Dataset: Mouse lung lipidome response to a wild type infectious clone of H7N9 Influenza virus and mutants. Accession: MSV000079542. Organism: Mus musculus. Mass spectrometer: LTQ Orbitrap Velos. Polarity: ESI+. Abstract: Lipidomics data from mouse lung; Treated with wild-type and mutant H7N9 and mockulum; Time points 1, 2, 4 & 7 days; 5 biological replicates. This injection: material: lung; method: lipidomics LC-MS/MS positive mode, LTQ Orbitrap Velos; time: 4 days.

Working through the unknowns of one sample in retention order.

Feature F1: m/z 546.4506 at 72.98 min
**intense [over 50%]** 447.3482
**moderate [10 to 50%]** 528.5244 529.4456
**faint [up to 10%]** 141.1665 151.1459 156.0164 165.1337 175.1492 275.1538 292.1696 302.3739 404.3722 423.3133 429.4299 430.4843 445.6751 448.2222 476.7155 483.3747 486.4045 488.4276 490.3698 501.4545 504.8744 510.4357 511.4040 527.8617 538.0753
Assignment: Ion formula probably C34H60NO4+.
Assigned peaks: 447.3482 C28H47O4+ loss of C6H13N

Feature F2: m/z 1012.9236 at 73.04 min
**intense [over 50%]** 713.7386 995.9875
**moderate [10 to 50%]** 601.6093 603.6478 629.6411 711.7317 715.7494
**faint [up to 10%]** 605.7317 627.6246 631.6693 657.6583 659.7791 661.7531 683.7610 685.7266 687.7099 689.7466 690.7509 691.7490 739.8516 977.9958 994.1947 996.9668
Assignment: Ion formula probably C65H122NO6+.

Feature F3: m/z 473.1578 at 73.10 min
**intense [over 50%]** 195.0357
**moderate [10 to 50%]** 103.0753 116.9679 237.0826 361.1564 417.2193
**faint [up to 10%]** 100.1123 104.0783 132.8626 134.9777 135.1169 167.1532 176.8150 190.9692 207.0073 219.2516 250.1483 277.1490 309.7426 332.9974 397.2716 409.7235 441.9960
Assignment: Tentative formulas, best first: C20H29N2O9S+, score 0.08. Low-mass fragments fit 103.0753 C5H11O2+, 100.1123 C6H14N+.

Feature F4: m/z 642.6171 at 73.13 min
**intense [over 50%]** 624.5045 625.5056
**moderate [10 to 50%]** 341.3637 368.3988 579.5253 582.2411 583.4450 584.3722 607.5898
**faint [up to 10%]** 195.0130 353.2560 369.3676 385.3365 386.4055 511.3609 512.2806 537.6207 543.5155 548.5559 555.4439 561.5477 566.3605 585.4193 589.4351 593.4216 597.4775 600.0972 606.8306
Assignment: Ion formula C43H80NO2+; adduct and structure open. This scan alone may not settle the call.

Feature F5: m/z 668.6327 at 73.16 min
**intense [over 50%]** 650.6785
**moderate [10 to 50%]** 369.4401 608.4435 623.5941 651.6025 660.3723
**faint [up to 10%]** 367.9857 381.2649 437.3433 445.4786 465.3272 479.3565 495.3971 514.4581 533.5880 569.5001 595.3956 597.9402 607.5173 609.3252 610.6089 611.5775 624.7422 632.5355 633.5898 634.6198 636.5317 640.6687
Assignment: Ion formula probably C45H82NO2+. This scan alone may not settle the call.

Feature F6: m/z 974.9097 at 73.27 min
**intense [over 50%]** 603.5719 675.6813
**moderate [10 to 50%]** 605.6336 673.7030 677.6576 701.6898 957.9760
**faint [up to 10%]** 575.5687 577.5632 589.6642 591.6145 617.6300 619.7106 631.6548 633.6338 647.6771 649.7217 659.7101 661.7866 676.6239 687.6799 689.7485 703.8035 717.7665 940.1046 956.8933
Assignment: Ion formula probably C62H120NO6+.

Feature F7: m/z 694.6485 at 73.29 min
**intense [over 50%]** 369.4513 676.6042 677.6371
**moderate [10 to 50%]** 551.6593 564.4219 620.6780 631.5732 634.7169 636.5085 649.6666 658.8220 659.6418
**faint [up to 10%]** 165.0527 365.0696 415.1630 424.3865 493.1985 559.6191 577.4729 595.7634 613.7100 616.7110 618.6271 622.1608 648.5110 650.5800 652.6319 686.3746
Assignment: Likely inorganic or metal-containing ion.

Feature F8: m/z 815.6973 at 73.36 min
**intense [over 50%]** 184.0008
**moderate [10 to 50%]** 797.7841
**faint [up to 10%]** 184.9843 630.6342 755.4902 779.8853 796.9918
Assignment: A weak lead: SM 42:1;O2, C47H95N2O6P, [M+H]+.
Assigned peaks: 184.0008 C3H7NO6P+

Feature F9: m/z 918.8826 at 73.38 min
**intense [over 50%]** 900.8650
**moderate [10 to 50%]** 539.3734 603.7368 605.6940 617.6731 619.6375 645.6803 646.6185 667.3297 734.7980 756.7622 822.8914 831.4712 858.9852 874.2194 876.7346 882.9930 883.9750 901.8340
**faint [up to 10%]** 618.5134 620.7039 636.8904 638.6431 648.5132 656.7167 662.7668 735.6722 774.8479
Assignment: Ion formula probably C59H116NO5+.

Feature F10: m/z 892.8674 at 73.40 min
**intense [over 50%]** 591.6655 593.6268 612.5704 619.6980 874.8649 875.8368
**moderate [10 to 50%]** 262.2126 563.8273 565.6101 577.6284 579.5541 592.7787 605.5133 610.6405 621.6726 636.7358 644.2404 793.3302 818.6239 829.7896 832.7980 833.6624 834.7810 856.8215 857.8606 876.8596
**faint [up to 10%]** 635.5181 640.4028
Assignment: Ion formula probably C57H114NO5+.

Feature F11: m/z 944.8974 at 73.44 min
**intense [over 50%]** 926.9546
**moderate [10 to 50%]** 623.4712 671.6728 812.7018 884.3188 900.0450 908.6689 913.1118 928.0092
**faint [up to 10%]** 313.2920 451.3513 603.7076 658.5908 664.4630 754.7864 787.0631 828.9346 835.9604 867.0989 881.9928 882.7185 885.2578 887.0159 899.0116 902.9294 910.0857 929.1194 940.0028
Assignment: Ion formula probably C61H118NO5+. This scan alone may not settle the call.

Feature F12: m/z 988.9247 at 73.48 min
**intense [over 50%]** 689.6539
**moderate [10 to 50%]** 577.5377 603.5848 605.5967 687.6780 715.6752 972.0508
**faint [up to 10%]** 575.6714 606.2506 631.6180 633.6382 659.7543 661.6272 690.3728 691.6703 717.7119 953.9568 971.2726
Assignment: Ion formula C63H122NO6+; adduct and structure open.

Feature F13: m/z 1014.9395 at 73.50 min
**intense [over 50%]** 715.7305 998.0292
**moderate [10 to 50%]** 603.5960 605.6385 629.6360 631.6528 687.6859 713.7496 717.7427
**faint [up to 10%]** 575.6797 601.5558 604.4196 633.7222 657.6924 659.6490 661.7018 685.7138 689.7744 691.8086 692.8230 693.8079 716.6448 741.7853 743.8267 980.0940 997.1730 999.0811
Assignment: Ion formula C65H124NO6+; adduct and structure open. Class: Glycerolipids. This scan alone may not settle the call.
Assigned peaks: 601.5558 C40H73O3+; 715.7305 C49H95O2+; 741.7853 C52H101O+

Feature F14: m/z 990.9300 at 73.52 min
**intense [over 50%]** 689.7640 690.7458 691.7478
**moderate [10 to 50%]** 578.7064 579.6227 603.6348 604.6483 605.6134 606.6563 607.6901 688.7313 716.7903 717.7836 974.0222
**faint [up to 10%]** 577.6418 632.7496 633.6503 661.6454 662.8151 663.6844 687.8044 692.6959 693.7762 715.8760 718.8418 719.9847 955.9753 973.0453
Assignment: Ion formula probably C63H122NO6+. The selected precursor is its M+2 isotope peak.

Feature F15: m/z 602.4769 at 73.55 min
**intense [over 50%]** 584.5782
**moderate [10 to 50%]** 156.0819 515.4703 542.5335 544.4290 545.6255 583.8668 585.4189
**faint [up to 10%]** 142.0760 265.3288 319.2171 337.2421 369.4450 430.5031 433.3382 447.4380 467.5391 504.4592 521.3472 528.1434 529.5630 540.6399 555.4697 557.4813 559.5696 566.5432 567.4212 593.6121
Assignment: Ion formula probably C37H64NO5+. This scan alone may not settle the call.

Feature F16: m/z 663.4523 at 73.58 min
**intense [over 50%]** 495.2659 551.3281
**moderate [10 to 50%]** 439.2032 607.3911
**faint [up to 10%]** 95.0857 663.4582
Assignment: Likely Tris(2,4-di-tert-butylphenyl)phosphate, CC(C)(C)c1ccc(OP(=O)(Oc2ccc(C(C)(C)C)cc2C(C)(C)C)Oc2ccc(C(C)(C)C)cc2C(C)(C)C)c(C(C)(C)C)c1 (C42H63O4P, [M+H]+).
Assigned peaks: 439.2032 C26H32O4P+; 495.2659 C30H40O4P+ loss of C12H24; 551.3281 C34H48O4P+ loss of C8H16; 607.3911 C38H56O4P+ loss of C4H8; 663.4582 C42H64O4P+ precursor
Possible structures for C42H63O4P [M+H]+ (probability): Tris(2,4-di-tert-butylphenyl)phosphate, CC(C)(C)c1ccc(OP(=O)(Oc2ccc(C(C)(C)C)cc2C(C)(C)C)Oc2ccc(C(C)(C)C)cc2C(C)(C)C)c(C(C)(C)C)c1: 0.80; tris(3,5-ditert-butylphenyl) phosphate, CC(C)(C)c1cc(OP(=O)(Oc2cc(C(C)(C)C)cc(C(C)(C)C)c2)Oc2cc(C(C)(C)C)cc(C(C)(C)C)c2)cc(C(C)(C)C)c1: 0.04; other: 0.16

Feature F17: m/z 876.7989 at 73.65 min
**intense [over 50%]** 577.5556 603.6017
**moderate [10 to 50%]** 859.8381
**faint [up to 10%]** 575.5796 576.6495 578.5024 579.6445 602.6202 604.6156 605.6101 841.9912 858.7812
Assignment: Likely formula C55H102O6 ([M+NH4]+, ion C55H106NO6+).
Assigned peaks: 577.5556 C38H73O3+; 579.6445 C40H83O+

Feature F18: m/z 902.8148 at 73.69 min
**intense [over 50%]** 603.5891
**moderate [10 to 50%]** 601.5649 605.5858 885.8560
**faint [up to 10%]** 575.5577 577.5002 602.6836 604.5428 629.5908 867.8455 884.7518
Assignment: Ion formula probably C57H108NO6+.

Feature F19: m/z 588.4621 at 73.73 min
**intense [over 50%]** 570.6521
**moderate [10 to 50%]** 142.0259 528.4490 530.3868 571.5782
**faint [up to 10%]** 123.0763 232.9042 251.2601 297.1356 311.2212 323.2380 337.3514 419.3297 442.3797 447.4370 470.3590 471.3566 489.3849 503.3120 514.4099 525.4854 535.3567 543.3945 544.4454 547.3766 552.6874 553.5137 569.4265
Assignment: Ion formula probably C36H62NO5+. This scan alone may not settle the call.
